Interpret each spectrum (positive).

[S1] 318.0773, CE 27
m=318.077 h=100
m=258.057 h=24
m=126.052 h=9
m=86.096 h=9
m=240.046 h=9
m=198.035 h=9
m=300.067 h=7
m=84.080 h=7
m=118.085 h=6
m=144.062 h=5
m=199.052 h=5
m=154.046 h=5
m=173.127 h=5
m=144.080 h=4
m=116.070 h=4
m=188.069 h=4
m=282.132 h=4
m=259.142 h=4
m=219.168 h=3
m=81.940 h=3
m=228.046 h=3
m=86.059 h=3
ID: Small ions: 118.085 C5H12NO2+, 116.070 C5H10NO2+, 86.096 C5H12N+, 86.059 C4H8NO+, 84.080 C5H10N+. Often a marker: 86.096 (leucine or isoleucine immonium), 84.080 (lysine or pipecolate immonium); isomers are possible. Formula: undetermined. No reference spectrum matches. Observed at 34 s.

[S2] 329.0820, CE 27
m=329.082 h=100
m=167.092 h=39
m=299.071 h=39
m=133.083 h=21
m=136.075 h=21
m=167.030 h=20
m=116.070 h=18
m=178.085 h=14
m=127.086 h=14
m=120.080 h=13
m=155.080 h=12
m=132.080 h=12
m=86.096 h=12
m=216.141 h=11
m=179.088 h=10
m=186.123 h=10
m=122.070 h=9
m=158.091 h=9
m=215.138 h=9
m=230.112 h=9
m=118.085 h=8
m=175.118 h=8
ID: Losses from the precursor: CH2O to 299.071. Small ions: 132.080 C9H10N+, 118.085 C5H12NO2+, 116.070 C5H10NO2+, 86.096 C5H12N+. Often a marker: 86.096 (leucine or isoleucine immonium); isomers are possible. Formula: undetermined. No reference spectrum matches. Observed at 35 s.

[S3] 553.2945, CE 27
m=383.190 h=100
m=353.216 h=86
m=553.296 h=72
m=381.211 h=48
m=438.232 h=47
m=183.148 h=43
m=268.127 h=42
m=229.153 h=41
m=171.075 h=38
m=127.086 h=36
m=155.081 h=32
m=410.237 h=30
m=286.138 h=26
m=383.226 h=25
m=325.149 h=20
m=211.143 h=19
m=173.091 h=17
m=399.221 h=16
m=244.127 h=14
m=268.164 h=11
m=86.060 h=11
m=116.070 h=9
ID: Small ions: 116.070 C5H10NO2+, 86.060 C4H8NO+. Candidate ion formulas, none certain: C28H45N2O7S+ (score 0.20, explains 100%); C24H45N2O12+ (score 0.20, explains 100%); C31H41N2O7+ (score 0.17, explains 100%). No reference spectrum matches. Observed at 36 s.

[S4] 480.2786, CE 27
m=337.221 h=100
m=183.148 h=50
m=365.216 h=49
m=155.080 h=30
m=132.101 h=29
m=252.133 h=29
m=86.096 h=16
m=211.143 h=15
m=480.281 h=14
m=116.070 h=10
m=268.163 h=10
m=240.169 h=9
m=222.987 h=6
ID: Tentatively CCC(C)C(NC(=O)C1CCCN1C(=O)CNC(=O)C1CCCN1)C(=O)N1CCCC1C(=O)O or a related isomer (C23H37N5O6, [M+H]+). Class: Polypeptides. Observed at 38 s.
Chance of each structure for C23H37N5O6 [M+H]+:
- 0.56 CCC(C)C(NC(=O)C1CCCN1C(=O)CNC(=O)C1CCCN1)C(=O)N1CCCC1C(=O)O
- 0.03 CC(C)CC(NC(=O)C1CCCN1C(=O)CNC(=O)C1CCCN1)C(=O)N1CCCC1C(=O)O (in silico)
- 0.41 other

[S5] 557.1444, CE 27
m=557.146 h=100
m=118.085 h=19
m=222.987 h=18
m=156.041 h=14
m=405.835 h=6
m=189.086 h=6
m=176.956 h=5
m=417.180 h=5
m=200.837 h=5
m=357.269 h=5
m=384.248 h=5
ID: Tentative composition C19H34KO16+. This ion alone may not settle the call. Observed at 38 s.

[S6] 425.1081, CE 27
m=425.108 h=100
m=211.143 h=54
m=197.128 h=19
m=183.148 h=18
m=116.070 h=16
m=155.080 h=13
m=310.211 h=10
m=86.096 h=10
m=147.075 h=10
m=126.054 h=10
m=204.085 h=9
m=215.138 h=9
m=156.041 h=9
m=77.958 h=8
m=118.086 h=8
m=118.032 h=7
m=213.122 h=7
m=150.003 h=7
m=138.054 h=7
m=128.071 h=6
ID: Small ions: 118.086 C5H12NO2+, 116.070 C5H10NO2+, 86.096 C5H12N+. Often a marker: 86.096 (leucine or isoleucine immonium); isomers are possible. Candidate ion formulas, none certain: C13H22N4O10P+ (score 0.17, explains 86%). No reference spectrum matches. Observed at 39 s.

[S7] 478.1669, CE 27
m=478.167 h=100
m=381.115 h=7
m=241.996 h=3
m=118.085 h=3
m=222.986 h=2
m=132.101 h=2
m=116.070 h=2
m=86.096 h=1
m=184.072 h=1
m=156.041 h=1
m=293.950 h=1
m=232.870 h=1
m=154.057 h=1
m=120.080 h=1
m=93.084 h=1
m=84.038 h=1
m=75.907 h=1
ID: Small ions: 120.080 C8H10N+, 118.085 C5H12NO2+, 116.070 C5H10NO2+, 86.096 C5H12N+. Candidate ion formulas, none certain: C18H28N3O12+ (score 0.18, explains 76%). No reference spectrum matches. Observed at 39 s.

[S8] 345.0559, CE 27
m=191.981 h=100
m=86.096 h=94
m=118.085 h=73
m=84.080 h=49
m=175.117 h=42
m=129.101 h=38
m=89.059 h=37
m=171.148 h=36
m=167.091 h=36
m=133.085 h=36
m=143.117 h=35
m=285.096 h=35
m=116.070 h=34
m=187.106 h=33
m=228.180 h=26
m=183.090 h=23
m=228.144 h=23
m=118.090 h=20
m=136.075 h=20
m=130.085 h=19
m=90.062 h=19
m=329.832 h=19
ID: Small ions: 118.085 C5H12NO2+, 116.070 C5H10NO2+, 89.059 C4H9O2+, 86.096 C5H12N+, 84.080 C5H10N+. Often a marker: 89.059 (polyethylene glycol unit), 86.096 (leucine or isoleucine immonium), 84.080 (lysine or pipecolate immonium); isomers are possible. Candidate ion formulas, none certain: C9H15N4NaO7P+ (score 0.14, explains 82%). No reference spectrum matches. Observed at 40 s.

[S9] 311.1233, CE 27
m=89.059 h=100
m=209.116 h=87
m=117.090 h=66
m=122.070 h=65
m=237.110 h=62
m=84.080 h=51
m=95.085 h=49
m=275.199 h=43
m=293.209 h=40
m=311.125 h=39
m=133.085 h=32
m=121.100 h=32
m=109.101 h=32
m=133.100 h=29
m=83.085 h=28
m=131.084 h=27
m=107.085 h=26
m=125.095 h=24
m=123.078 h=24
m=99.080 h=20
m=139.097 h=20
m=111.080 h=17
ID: Tentative composition C14H19N2O6+. The call may need more than this one scan. Observed at 41 s.

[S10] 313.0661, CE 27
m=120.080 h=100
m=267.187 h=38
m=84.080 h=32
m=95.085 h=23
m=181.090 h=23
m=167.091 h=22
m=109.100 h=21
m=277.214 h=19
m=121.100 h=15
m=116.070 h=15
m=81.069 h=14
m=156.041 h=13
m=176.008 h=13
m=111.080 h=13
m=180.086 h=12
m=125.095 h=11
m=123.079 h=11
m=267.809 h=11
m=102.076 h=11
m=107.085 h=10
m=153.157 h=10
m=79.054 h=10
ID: Small ions: 116.070 C5H10NO2+, 109.100 C8H13+, 95.085 C7H11+, 84.080 C5H10N+, 81.069 C6H9+. Often a marker: 84.080 (lysine or pipecolate immonium); isomers are possible. Formula: undetermined. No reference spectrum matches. Observed at 42 s.

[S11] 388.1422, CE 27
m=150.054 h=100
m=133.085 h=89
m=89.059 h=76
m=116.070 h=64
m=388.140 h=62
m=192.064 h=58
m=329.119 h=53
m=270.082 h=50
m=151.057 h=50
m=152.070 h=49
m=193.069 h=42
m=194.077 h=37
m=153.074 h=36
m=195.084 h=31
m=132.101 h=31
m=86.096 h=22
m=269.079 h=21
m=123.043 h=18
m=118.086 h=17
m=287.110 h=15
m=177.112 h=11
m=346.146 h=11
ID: Small ions: 118.086 C5H12NO2+, 116.070 C5H10NO2+, 89.059 C4H9O2+, 86.096 C5H12N+. Often a marker: 89.059 (polyethylene glycol unit), 86.096 (leucine or isoleucine immonium); isomers are possible. Formula: undetermined. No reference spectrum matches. Observed at 43 s.

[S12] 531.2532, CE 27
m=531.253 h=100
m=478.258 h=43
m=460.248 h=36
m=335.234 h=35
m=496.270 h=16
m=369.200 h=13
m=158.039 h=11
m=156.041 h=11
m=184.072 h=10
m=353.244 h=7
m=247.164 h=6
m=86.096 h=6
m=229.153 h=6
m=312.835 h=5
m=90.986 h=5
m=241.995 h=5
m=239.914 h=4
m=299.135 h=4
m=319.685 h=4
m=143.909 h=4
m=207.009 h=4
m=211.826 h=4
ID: Losses from the precursor: C6H10O5 to 369.200. Small ions: 86.096 C5H12N+. Formula: undetermined. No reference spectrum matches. Observed at 43 s.

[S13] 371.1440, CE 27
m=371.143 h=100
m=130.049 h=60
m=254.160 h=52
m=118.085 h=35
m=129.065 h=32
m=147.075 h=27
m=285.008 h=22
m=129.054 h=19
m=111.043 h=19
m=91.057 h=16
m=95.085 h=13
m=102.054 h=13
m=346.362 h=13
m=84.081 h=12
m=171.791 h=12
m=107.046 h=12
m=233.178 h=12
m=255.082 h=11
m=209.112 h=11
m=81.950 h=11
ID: Small ions: 130.049 C5H8NO3+, 118.085 C5H12NO2+, 102.054 C4H8NO2+, 95.085 C7H11+, 84.081 C5H10N+. Often a marker: 84.081 (lysine or pipecolate immonium); isomers are possible. Candidate ion formulas, none certain: C16H23N2O8+ (score 0.30, explains 69%). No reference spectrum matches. Observed at 47 s.

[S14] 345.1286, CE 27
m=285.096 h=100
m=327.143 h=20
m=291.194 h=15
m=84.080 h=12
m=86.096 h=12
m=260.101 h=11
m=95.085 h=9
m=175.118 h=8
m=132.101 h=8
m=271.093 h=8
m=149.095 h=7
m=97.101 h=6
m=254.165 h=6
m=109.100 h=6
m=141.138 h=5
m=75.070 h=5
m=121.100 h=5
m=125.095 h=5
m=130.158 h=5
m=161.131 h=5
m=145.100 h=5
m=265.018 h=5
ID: Small ions: 141.138 C8H17N2+, 97.101 C7H13+, 95.085 C7H11+, 86.096 C5H12N+, 84.080 C5H10N+. Candidate ion formulas, none certain: C14H21N2O8+ (score 0.20, explains 75%). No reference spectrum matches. The spectrum may be mixed. Observed at 47 s.

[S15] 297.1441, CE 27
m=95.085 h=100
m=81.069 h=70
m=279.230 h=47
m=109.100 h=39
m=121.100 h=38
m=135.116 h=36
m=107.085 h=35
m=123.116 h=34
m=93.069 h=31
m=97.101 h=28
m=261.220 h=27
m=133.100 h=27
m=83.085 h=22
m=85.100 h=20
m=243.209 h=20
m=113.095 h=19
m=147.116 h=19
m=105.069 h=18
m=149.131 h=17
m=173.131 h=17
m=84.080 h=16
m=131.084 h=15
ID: Tentative composition C14H21N2O5+. This ion alone may not settle the call. The spectrum may be mixed. Observed at 49 s.

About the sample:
Species: Helicoverpa armigera
Acquired on: Thermo Fusion Tribrid Orbitrap
Material: whole larvae
Medium: artificial diet
Time: early response (0.5-6 h)
Method: positive mode
Treatment: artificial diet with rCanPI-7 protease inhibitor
Run details: sample source: Early
Data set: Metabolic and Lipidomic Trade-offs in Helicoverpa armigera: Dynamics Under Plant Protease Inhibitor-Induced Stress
